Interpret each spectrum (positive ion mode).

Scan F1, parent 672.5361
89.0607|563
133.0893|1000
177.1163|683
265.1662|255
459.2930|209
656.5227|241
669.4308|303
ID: Ion formula probably C34H74NO11+. Class: Organooxygen compounds. Estimated probability 0.80. It comes off at 483 s.

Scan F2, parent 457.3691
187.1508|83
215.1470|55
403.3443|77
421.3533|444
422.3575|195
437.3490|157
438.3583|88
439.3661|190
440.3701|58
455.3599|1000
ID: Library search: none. Ranked ion formulas (unconfirmed): C27H53O3S+ 0.09. It comes off at 485 s.

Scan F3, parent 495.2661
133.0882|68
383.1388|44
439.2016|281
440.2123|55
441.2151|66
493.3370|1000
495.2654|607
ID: Ion formula probably C30H40O4P+. This scan alone may not settle the call. It comes off at 485 s.

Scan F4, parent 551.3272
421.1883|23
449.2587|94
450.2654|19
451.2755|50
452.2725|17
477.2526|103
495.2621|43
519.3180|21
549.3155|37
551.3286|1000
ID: Likely formula C33H43FN2O4 ([M+H]+, ion C33H44FN2O4+). This scan alone may not settle the call. Estimated probability 0.71. It comes off at 507 s.
Chance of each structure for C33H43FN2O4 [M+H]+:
  Cc1nc2c(cc(C3CCC(C)(C)CC3)n2C)c(-c2cc(F)c3c(c2C)CCCO3)c1C(OC(C)(C)C)C(=O)O: 0.27
  other: 0.73

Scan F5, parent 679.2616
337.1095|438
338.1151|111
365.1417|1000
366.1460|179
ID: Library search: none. Ranked ion formulas (unconfirmed): C33H43O15+ 0.40. It comes off at 511 s.

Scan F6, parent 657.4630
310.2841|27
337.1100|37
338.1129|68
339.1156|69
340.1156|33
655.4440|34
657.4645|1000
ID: Ion formula probably C34H66NaO10+. This ion alone may not settle the call. It comes off at 513 s.

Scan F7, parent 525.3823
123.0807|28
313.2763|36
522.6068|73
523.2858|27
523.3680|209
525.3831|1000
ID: Ion formula probably C28H54NaO7+. This scan alone may not settle the call. It comes off at 514 s.

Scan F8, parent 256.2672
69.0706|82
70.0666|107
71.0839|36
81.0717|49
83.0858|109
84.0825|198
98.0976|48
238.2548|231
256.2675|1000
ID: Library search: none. No confident formula. Neutral losses: H2O to 238.2548. Low-mass fragments fit 84.0825 C5H10N+, 70.0666 C4H8N+, 69.0706 C5H9+. Commonly read as 84.0825 (lysine or pipecolate immonium), 70.0666 (proline immonium), though other structures fit. It comes off at 525 s.

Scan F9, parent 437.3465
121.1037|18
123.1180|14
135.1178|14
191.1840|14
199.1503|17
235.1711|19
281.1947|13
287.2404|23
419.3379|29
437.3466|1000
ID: Composition C30H45O2+; not identified further. Class: Prenol lipids. This scan alone may not settle the call. Estimated probability 0.98. It comes off at 535 s.
Chance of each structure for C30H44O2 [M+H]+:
  CC1CCC2(C)CCC3(C)C(=CC(=O)C4C5(C)C=CC(=O)C(C)(C)C5CCC43C)C2C1C (in silico): 0.05
  CC1(C)CCC2(C)CCC3(C)C(=CC(=O)C4C5(C)C=CC(=O)C(C)(C)C5CCC43C)C2C1 (in silico): 0.05
  other: 0.90

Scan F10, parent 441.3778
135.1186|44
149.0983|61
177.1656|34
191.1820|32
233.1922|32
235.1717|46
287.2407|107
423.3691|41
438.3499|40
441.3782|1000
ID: Ion formula probably C30H49O2+. This scan alone may not settle the call. Estimated probability 0.80. It comes off at 536 s.
Chance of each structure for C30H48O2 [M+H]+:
  11-oxo-alpha-amyrin, CC1CCC2(C)CCC3(C)C(=CC(=O)C4C5(C)CCC(O)C(C)(C)C5CCC43C)C2C1C: 0.11
  11-oxo-beta-amyrin, CC1(C)CCC2(C)CCC3(C)C(=CC(=O)C4C5(C)CCC(O)C(C)(C)C5CCC43C)C2C1: 0.09
  other: 0.80

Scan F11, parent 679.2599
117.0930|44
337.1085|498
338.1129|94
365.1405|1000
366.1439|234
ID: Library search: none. Ranked ion formulas (unconfirmed): C33H43O15+ 0.40; C31H44NaO15+ 0.09. It comes off at 541 s.

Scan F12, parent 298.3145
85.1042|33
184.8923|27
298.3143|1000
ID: Ion formula probably C19H40NO+. This scan alone may not settle the call. It comes off at 545 s.

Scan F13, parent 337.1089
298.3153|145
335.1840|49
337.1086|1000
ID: Ion formula probably C18H18NaO5+. This scan alone may not settle the call. It comes off at 546 s.

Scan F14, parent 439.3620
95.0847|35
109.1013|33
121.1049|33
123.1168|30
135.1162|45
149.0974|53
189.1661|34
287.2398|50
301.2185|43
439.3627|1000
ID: Likely formula C30H46O2 ([M+H]+, ion C30H47O2+). Class: Prenol lipids. This scan alone may not settle the call. Estimated probability 0.86. It comes off at 547 s.
Chance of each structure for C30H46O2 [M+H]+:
  CC1(CO)CCC2(C)CCC3(C)C(=CC(=O)C4C5(C)CC=CC(C)(C)C5CCC43C)C2C1: 0.06
  CC1CCC2(C)CCC3(C)C(=CC(=O)C4C5(C)CCC(=O)C(C)(C)C5CCC43C)C2C1C: 0.05
  Olean-12-ene-3,11-dione, CC1(C)CCC2(C)CCC3(C)C(=CC(=O)C4C5(C)CCC(=O)C(C)(C)C5CCC43C)C2C1: 0.05
  other: 0.84

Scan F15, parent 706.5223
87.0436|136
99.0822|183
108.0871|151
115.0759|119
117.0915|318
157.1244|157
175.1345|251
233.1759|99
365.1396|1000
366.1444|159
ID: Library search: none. No confident formula. Low-mass fragments fit 157.1244 C9H17O2+, 99.0822 C6H11O+, 87.0436 C4H7O2+. It comes off at 555 s.

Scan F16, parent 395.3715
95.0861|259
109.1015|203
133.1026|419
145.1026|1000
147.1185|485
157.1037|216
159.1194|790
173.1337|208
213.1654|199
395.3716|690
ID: Ion formula probably C29H47+. Class: Steroids and steroid derivatives. This scan alone may not settle the call. Estimated probability 0.85. It comes off at 556 s.
Chance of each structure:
  Ikshusterol, CCC(CCC(C)C1CCC2C3C(O)C=C4CC(O)CCC4(C)C3CCC12C)C(C)C as [M+H-2H2O]+: 0.13
  Stigmast-4-ene-3,6-diol, CCC(CCC(C)C1CCC2C3CC(O)C4=CC(O)CCC4(C)C3CCC12C)C(C)C as [M+H-2H2O]+: 0.03
  CCC(CCC(C)C1CCC2C3C=CC4=CC=CCC4(C)C3CCC12C)C(C)C as [M+H]+: 0.03
  other: 0.81

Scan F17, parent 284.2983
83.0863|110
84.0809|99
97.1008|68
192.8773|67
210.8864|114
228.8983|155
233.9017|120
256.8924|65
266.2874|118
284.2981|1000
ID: Likely formula C18H37NO ([M+H]+, ion C18H38NO+). It comes off at 557 s.

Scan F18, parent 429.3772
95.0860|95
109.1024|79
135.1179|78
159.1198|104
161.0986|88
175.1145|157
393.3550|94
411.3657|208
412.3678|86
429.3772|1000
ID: [M+H]+ of C29H48O2; a weak lead is CCC(CCC(C)C1CCC2C3C(=O)C=C4CC(O)CCC4(C)C3CCC12C)C(C)C or something close to it. Class: Steroids and steroid derivatives. Estimated probability 0.51. It comes off at 566 s.
Chance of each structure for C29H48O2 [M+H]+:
  CCC(CCC(C)C1CCC2C3C(=O)C=C4CC(O)CCC4(C)C3CCC12C)C(C)C: 0.35
  CCC(CCC(C)C1CCC2C3C(C=O)=C4CC(O)CCC4(C)C3CCC12C)C(C)C: 0.07
  Stigmastane-3,6-dione, CCC(CCC(C)C1CCC2C3CC(=O)C4CC(=O)CCC4(C)C3CCC12C)C(C)C: 0.05
  other: 0.53

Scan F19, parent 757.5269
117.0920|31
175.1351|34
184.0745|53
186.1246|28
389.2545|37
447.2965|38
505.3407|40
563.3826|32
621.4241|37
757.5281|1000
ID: Ion formula probably C42H75N2NaO6P+. This ion alone may not settle the call. Estimated probability 0.88. It comes off at 566 s.

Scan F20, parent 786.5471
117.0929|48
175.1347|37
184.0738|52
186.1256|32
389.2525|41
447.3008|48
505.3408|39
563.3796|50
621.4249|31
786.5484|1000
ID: Ion formula probably C44H78NNaO7P+. This ion alone may not settle the call. Estimated probability 0.77. It comes off at 576 s.

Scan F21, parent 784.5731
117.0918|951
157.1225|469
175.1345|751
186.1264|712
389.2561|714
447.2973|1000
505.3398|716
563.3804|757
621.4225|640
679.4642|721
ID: Ion formula probably C44H83NO6PS+. This scan alone may not settle the call. It comes off at 579 s.

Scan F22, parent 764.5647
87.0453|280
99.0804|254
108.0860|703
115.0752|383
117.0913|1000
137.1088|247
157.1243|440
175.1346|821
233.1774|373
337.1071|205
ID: A weak lead: PC O-36:6, C44H78NO7P, [M+H]+. This scan alone may not settle the call. Estimated probability 0.68. It comes off at 579 s.

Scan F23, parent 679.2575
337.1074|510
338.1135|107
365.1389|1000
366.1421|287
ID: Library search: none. Ranked ion formulas (unconfirmed): C33H43O15+ 0.33; C31H44NaO15+ 0.10. It comes off at 582 s.

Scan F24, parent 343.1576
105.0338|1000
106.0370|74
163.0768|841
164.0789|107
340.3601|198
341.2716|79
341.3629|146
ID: [M+H]+ of C20H22O5; best candidate, uncertain: Di(propylene glycol) dibenzoate, CC(COCC(C)OC(=O)c1ccccc1)OC(=O)c1ccccc1. Class: Benzene and substituted derivatives. Estimated probability 0.59. It comes off at 587 s.
Chance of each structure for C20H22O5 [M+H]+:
  Di(propylene glycol) dibenzoate, CC(COCC(C)OC(=O)c1ccccc1)OC(=O)c1ccccc1: 0.59
  2-(2-benzoyloxypropoxy)propyl benzoate, CC(COC(=O)c1ccccc1)OCC(C)OC(=O)c1ccccc1: 0.11
  3-(3-benzoyloxypropoxy)propyl benzoate, O=C(OCCCOCCCOC(=O)c1ccccc1)c1ccccc1: 0.10
  2-(1-benzoyloxypropan-2-yloxy)propyl benzoate, CC(COC(=O)c1ccccc1)OC(C)COC(=O)c1ccccc1: 0.09
  other: 0.11

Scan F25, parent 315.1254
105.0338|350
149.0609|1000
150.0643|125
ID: Likely Diethylene glycol dibenzoate, O=C(OCCOCCOC(=O)c1ccccc1)c1ccccc1 or a close isomer (C18H18O5, [M+H]+). Estimated probability 0.89. It comes off at 597 s.
Chance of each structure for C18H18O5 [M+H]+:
  Diethylene glycol dibenzoate, O=C(OCCOCCOC(=O)c1ccccc1)c1ccccc1: 0.45
  other: 0.55

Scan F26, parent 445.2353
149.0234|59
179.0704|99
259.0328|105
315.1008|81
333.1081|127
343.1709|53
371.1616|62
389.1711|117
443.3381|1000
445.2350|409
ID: Ion formula probably C20H39NaO7P+. This scan alone may not settle the call. It comes off at 607 s.

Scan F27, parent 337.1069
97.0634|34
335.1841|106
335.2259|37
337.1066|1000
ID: Ion formula probably C18H18NaO5+. This scan alone may not settle the call. It comes off at 611 s.

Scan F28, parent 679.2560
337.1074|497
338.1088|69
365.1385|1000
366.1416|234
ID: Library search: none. Ranked ion formulas (unconfirmed): C40H39O10+ 0.18. It comes off at 614 s.

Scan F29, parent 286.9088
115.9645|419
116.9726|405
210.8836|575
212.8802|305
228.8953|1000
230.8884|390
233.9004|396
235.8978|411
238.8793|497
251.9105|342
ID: Likely inorganic or metal-containing ion. Estimated probability 0.80. It comes off at 623 s.

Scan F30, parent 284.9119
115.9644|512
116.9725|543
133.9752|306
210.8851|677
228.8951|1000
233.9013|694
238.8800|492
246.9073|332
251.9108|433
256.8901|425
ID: Likely inorganic or metal-containing ion. Estimated probability 0.80. It comes off at 633 s.

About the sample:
Organism: Homo sapiens
Mass spectrometer: maXis
Preparation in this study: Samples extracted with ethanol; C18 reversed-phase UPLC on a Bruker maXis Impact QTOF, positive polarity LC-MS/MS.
Clinical group: healthy late preterm infant
Material: oral cavity swab
Method: C18 RP-UPLC maXis Impact positive mode
MassIVE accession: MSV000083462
